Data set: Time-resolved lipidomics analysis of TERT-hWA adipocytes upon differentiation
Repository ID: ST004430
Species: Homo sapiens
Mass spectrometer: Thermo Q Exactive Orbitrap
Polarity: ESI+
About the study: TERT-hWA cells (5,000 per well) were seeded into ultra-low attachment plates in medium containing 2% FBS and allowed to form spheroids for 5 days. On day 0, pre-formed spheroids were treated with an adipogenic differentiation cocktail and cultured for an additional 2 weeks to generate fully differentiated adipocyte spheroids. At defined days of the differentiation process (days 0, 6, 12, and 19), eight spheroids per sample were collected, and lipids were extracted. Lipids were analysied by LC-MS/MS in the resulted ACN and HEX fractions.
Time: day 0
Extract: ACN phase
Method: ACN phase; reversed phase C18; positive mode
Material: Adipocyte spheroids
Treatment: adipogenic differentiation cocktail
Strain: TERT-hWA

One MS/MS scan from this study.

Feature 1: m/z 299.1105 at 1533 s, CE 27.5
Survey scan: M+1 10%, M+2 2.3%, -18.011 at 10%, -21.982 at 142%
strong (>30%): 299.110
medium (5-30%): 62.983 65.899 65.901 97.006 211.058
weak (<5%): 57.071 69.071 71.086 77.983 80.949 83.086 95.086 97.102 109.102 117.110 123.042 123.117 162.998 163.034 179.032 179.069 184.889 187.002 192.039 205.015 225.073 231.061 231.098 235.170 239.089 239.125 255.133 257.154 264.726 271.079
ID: Composition C12H20NaO7+; not identified further.
